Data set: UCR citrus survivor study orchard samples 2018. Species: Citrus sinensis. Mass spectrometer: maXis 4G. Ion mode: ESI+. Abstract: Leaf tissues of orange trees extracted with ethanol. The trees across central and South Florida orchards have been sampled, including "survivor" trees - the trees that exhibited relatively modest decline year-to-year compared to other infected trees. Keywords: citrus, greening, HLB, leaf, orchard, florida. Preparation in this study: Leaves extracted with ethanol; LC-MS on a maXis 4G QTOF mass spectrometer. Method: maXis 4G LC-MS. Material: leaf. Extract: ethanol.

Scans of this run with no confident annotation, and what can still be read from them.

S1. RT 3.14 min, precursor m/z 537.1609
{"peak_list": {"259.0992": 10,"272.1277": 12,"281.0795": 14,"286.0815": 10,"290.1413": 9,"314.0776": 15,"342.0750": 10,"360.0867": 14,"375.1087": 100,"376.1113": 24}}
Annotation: The ion is C25H29O13+. A better scan would help confirm this.

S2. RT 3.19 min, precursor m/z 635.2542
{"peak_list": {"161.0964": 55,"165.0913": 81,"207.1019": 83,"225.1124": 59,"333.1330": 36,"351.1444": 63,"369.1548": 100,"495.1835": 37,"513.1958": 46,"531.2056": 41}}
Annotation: Ion formula probably C28H43O16+. Estimated probability 0.65.
Peaks: 531.2056: C24H35O13+ | 513.1958: C24H33O12+ | 369.1548: C18H25O8+ | 351.1444: C18H23O7+ | 333.1330: C18H21O6+ | 225.1124: C12H17O4+ | 207.1019: C12H15O3+ | 165.0913: C10H13O2+ | 161.0964: C11H13O+

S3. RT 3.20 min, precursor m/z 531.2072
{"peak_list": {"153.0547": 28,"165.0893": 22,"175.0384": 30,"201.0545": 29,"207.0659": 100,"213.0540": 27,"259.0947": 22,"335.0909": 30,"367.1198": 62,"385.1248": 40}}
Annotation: Fragments with one fitting formula: 153.0547 C8H9O3+.
